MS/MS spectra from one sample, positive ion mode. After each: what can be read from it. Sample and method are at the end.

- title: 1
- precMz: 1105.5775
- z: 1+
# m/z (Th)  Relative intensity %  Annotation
71.0494  35  C4H7O+
85.0285  100  C4H5O2+
95.0855  21  C7H11+
109.1012  21  C8H13+
127.0389  14  C6H7O3+
129.0545  48  C6H9O3+
141.0181  42  C6H5O4+
145.0495  13  C6H9O4+
147.0651  24  C6H11O4+
149.1324  13  C11H17+
161.1324  12  C12H17+
163.0600  16  C6H11O5+
163.1481  13  C12H19+
177.1634  13  C13H21+
189.1635  14  C14H21+
201.1635  13  C15H21+
203.1793  27  C15H23+
217.1951  16  C16H25+
423.3618  43  C30H47O+
424.3656  12
441.3724  40  C30H49O2+
442.3761  12
Annotation: C54H89O23+; most likely C54H88O23 as [M+H]+. No structure assigned. Class: Prenol lipids. Elutes at 4.2 min.
Possible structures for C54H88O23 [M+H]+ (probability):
  Primulic acid, CC1OC(OC2C(OC3CCC4(C)C(CCC5(C)C4CC=C4C6CC(C)(C)CCC6(CO)C(O)CC45C)C3(C)C)OC(C(=O)O)C(OC3OC(COC4OC(CO)C(O)C(O)C4O)C(O)C(O)C3O)C2O)C(O)C(O)C1O: 26%
  CC1OC(OC2C(OC3OC(CO)C(O)C(O)C3OC3OC(CO)C(O)C(O)C3O)OC(C(=O)OC3CCC4(C)C(CCC5(C)C4CC=C4C6CC(C)(C)CCC6(CO)C(O)CC45C)C3(C)C)C(O)C2O)C(O)C(O)C1O: 6%
  other: 68%

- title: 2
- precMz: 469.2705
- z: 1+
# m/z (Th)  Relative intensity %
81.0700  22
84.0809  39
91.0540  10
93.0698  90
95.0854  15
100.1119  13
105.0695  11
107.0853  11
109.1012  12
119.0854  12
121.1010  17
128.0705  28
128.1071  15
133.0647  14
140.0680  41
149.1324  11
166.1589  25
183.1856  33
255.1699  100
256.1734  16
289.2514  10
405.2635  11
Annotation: Fragments with one fitting formula: 166.1589 C11H20N+, 149.1324 C11H17+, 128.1071 C7H14NO+, 128.0705 C6H10NO2+, 121.1010 C9H13+, 119.0854 C9H11+, 109.1012 C8H13+, 107.0853 C8H11+, 105.0695 C8H9+, 100.1119 C6H14N+, 95.0854 C7H11+, 93.0698 C7H9+, 91.0540 C7H7+, 84.0809 C5H10N+, 81.0700 C6H9+. Commonly read as 84.0809 (lysine or pipecolate immonium), though other structures fit. No formula scored well. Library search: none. Elutes at 4.2 min.

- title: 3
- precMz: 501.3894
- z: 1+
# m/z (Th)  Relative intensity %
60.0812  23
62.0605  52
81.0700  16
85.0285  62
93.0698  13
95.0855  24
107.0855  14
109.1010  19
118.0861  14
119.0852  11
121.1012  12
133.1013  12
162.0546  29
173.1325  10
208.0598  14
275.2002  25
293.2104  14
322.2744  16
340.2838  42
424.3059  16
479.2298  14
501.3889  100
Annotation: Formula candidates: C27H53N2O6+ (92% of fragment height). Under C27H53N2O6+: peaks explained: 424.3059 C24H42NO5+, 340.2838 C20H38NO3+, 322.2744 C20H36NO2+, 275.2002 C18H27O2+, 208.0598 C10H10NO4+, 173.1325 C13H17+, 162.0546 C9H8NO2+, 133.1013 C10H13+, 121.1012 C9H13+, 119.0852 C9H11+, 118.0861 C5H12NO2+, 109.1010 C8H13+, 107.0855 C8H11+, 95.0855 C7H11+, 93.0698 C7H9+, 85.0285 C4H5O2+, 81.0700 C6H9+, 62.0605 C2H8NO+, 60.0812 C3H10N+. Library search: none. Elutes at 4.2 min.

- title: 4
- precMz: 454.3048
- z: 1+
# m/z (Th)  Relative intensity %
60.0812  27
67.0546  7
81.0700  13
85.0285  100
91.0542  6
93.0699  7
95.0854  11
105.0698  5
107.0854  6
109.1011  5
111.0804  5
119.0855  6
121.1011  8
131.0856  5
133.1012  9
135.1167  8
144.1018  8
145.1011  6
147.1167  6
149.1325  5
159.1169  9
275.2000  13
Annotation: Fragments with one fitting formula: 159.1169 C12H15+, 147.1167 C11H15+, 145.1011 C11H13+, 144.1018 C7H14NO2+, 135.1167 C10H15+, 133.1012 C10H13+, 121.1011 C9H13+, 119.0855 C9H11+, 107.0854 C8H11+, 95.0854 C7H11+, 93.0699 C7H9+, 91.0542 C7H7+, 85.0285 C4H5O2+, 81.0700 C6H9+, 67.0546 C5H7+, 60.0812 C3H10N+. Commonly read as 85.0285 (the acylcarnitine marker), though other structures fit. Formula candidates: C27H40N3O3+ (100% of fragment height). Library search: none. Elutes at 4.3 min.

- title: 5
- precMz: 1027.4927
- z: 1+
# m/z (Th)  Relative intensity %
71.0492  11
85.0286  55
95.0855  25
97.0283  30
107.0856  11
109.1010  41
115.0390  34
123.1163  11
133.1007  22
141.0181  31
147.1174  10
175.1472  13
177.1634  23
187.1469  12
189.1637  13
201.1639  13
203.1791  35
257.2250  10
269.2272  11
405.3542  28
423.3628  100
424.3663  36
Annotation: Fragments with one fitting formula: 147.1174 C11H15+, 133.1007 C10H13+, 123.1163 C9H15+, 115.0390 C5H7O3+, 109.1010 C8H13+, 107.0856 C8H11+, 97.0283 C5H5O2+, 95.0855 C7H11+, 85.0286 C4H5O2+, 71.0492 C4H7O+. No formula scored well. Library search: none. Elutes at 4.4 min.

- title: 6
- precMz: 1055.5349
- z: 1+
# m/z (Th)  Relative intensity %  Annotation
71.0495  20  C4H7O+
85.0285  57  C4H5O2+
95.0855  37  C7H11+
97.0284  51  C5H5O2+
107.0856  20  C8H11+
109.1012  41  C8H13+
115.0387  24  C5H7O3+
129.0543  22  C6H9O3+
135.1167  26  C10H15+
141.0180  46  C6H5O4+
143.0342  22  C6H7O4+
149.1326  22  C11H17+
175.1483  19  C13H19+
177.1638  19  C13H21+
189.1632  29  C14H21+
201.1638  24  C15H21+
203.1802  29  C15H23+
217.1957  31  C16H25+
229.1950  19  C17H25+
405.3506  19  C30H45+
423.3618  100  C30H47O+
424.3635  27
Annotation: Tentative composition C53H83O21+. Elutes at 4.4 min.

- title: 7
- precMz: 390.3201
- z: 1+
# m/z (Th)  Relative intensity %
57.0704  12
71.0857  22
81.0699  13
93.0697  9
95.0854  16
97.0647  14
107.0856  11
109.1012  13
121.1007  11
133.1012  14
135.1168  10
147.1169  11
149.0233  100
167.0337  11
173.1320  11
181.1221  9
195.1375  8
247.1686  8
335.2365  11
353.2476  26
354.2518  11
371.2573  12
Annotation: Ion formula C21H44NO5+; adduct and structure open. A better scan would help confirm this. Elutes at 4.5 min.

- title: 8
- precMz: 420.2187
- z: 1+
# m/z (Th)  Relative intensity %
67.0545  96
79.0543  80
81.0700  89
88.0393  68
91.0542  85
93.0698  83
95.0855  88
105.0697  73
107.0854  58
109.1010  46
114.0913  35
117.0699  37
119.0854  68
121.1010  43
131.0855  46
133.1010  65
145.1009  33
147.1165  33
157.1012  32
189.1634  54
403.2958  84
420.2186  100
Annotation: Fragments with one fitting formula: 157.1012 C12H13+, 147.1165 C11H15+, 145.1009 C11H13+, 133.1010 C10H13+, 131.0855 C10H11+, 121.1010 C9H13+, 119.0854 C9H11+, 117.0699 C9H9+, 114.0913 C6H12NO+, 109.1010 C8H13+, 107.0854 C8H11+, 105.0697 C8H9+, 95.0855 C7H11+, 93.0698 C7H9+, 91.0542 C7H7+, 88.0393 C3H6NO2+, 81.0700 C6H9+, 79.0543 C6H7+, 67.0545 C5H7+. Commonly read as 91.0542 (benzyl or tropylium), though other structures fit. Formula candidates: C23H34NO4S+ (94% of fragment height). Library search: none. Elutes at 4.6 min.

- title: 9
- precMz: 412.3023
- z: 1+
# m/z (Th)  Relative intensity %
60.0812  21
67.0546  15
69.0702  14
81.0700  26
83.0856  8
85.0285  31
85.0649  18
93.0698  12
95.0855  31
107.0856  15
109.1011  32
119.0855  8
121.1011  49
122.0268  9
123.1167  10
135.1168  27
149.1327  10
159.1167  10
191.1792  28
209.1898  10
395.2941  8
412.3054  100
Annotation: Fragments with one fitting formula: 159.1167 C12H15+, 149.1327 C11H17+, 135.1168 C10H15+, 123.1167 C9H15+, 121.1011 C9H13+, 119.0855 C9H11+, 109.1011 C8H13+, 107.0856 C8H11+, 95.0855 C7H11+, 93.0698 C7H9+, 85.0649 C5H9O+, 85.0285 C4H5O2+, 83.0856 C6H11+, 81.0700 C6H9+, 69.0702 C5H9+, 67.0546 C5H7+, 60.0812 C3H10N+. Commonly read as 85.0285 (the acylcarnitine marker), though other structures fit. No formula scored well. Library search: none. Elutes at 4.7 min.

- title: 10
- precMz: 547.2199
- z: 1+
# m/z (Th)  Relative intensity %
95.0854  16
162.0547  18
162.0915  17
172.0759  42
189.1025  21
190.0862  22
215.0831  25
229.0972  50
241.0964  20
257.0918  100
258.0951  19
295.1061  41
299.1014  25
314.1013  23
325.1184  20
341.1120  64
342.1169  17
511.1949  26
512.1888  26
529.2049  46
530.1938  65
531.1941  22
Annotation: Mass differences fit NH3 to 530.1938. Fragments with one fitting formula: 95.0854 C7H11+. No formula scored well. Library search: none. Elutes at 4.8 min.

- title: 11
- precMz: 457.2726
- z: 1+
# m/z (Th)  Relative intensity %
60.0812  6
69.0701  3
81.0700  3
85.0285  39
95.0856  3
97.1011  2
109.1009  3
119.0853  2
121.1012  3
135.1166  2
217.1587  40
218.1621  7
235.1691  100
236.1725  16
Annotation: Fragments with one fitting formula: 85.0285 C4H5O2+, 60.0812 C3H10N+. Commonly read as 85.0285 (the acylcarnitine marker), though other structures fit. Formula candidates: C23H41N2O5S+ (100% of fragment height). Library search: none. Elutes at 4.8 min.

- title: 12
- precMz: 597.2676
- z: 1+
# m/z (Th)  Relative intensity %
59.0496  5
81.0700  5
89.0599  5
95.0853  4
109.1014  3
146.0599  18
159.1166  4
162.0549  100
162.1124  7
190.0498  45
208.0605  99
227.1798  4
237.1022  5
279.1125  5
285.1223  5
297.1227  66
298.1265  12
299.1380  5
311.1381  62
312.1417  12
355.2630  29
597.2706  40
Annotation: Fragments with one fitting formula: 162.1124 C7H16NO3+, 89.0599 C4H9O2+. No formula scored well. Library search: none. Elutes at 4.8 min.

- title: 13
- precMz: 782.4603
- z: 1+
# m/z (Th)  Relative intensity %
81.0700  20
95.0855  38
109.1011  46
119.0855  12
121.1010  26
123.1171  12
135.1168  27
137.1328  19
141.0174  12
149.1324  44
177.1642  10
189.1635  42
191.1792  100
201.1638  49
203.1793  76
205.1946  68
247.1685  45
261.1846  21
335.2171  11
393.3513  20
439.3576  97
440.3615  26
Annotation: Fragments with one fitting formula: 149.1324 C11H17+, 137.1328 C10H17+, 135.1168 C10H15+, 123.1171 C9H15+, 121.1010 C9H13+, 119.0855 C9H11+, 109.1011 C8H13+, 95.0855 C7H11+, 81.0700 C6H9+. No formula scored well. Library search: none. Elutes at 4.9 min.

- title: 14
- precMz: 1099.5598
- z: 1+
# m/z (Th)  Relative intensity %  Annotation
71.0495  27  C4H7O+
85.0285  80  C4H5O2+
95.0855  38  C7H11+
107.0857  17  C8H11+
109.1012  34  C8H13+
121.1010  17  C9H13+
129.0546  28  C6H9O3+
135.1168  23  C10H15+
141.0182  52  C6H5O4+
147.1167  20  C11H15+
149.1327  15  C11H17+
161.1324  21  C12H17+
163.1481  17  C12H19+
175.1482  20  C13H19+
177.1636  26  C13H21+
189.1635  22  C14H21+
201.1634  24  C15H21+
203.1792  34  C15H23+
217.1953  27  C16H25+
405.3516  23  C30H45+
423.3619  100  C30H47O+
424.3649  30
Annotation: Tentative composition C55H87O22+. Elutes at 4.9 min.

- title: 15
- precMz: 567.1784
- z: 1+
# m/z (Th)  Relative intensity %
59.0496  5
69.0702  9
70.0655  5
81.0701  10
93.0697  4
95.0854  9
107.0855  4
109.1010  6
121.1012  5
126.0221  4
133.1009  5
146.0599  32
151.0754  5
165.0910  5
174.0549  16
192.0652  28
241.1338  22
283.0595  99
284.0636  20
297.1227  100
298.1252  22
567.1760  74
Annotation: Fragments with one fitting formula: 109.1010 C8H13+, 95.0854 C7H11+, 81.0701 C6H9+, 69.0702 C5H9+. Formula candidates: C18H36N2O16P+ (100% of fragment height); C29H31N2O8S+ (100% of fragment height). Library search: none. Elutes at 5.0 min.

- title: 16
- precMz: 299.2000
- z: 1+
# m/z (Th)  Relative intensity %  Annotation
57.0704  8  C4H9+
69.0702  8  C5H9+
71.0858  6  C5H11+
81.0700  8  C6H9+
83.0857  5  C6H11+
85.0650  5  C5H9O+
95.0856  10  C7H11+
97.1012  5  C7H13+
109.1013  5  C8H13+
111.0440  5  C6H7O2+
125.0596  7  C7H9O2+
133.1008  4  C10H13+
167.1067  100  C10H15O2+
168.1100  11
199.0784  9
201.0947  6
211.1480  8  C16H19+ (C4H8O2 lost)
253.1948  20  C19H25+ (CH2O2 lost)
254.1980  4
281.1573  8
282.2794  5
299.2002  8  C20H27O2+ (precursor)
Annotation: Tentative composition C20H27O2+. Elutes at 5.1 min.

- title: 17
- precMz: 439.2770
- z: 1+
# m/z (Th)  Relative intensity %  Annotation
59.0496  3  C3H7O+
81.0700  3  C6H9+
85.0284  1  C4H5O2+
95.0854  3  C7H11+
107.0856  2  C8H11+
109.1010  2  C8H13+
110.0212  3  C3H5NNaO2+
121.1010  3  C9H13+
128.0317  22  C3H7NNaO3+
133.1011  1  C10H13+
135.1167  2  C10H15+
151.0751  2  C9H11O2+
165.0910  2  C10H13O2+
191.1792  2  C14H23+
203.1797  2  C15H23+
334.2352  2  C18H33NNaO3+
352.2458  19  C18H35NNaO4+ (C3H5NO2 lost)
353.2495  4
377.2763  2  C20H38N2NaO3+ (CH2O3 lost)
421.2668  7  C21H38N2NaO5+ (H2O lost)
422.2709  2
439.2777  100  C21H40N2NaO6+ (precursor)
Annotation: Tentative composition C21H40N2NaO6+. Elutes at 5.1 min.

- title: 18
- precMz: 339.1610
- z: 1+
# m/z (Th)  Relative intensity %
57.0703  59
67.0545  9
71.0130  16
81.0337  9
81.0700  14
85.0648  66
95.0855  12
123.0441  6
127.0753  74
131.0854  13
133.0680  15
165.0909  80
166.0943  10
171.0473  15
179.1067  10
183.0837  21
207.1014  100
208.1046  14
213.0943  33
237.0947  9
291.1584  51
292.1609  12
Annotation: Mass differences fit CH4S to 291.1584. Fragments with one fitting formula: 131.0854 C10H11+, 127.0753 C7H11O2+, 123.0441 C7H7O2+, 95.0855 C7H11+, 85.0648 C5H9O+, 81.0700 C6H9+, 81.0337 C5H5O+, 71.0130 C3H3O2+, 67.0545 C5H7+, 57.0703 C4H9+. Formula candidates: C18H27O4S+ (90% of fragment height). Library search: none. Elutes at 5.1 min.

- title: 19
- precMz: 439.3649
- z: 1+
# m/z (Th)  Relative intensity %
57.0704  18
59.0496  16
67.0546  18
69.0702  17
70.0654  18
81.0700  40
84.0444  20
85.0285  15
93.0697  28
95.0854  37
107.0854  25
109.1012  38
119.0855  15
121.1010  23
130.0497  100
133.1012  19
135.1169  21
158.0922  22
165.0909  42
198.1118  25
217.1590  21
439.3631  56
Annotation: Fragments with one fitting formula: 158.0922 C6H12N3O2+, 135.1169 C10H15+, 133.1012 C10H13+, 130.0497 C5H8NO3+, 121.1010 C9H13+, 119.0855 C9H11+, 109.1012 C8H13+, 107.0854 C8H11+, 95.0854 C7H11+, 93.0697 C7H9+, 85.0285 C4H5O2+, 84.0444 C4H6NO+, 81.0700 C6H9+, 70.0654 C4H8N+, 69.0702 C5H9+, 67.0546 C5H7+, 59.0496 C3H7O+, 57.0704 C4H9+. Commonly read as 84.0444 (glutamate or glutamine fragment), 70.0654 (proline immonium), though other structures fit. No formula scored well. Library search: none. Elutes at 5.2 min.

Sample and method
Source: Mus musculus
Instrument: Q Exactive
Preparation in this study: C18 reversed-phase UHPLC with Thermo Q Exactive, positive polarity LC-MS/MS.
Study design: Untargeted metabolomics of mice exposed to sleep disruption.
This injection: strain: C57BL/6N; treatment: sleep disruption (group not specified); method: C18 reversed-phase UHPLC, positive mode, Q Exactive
Title: ONR MouseStudy
Tags: Sleep disruption
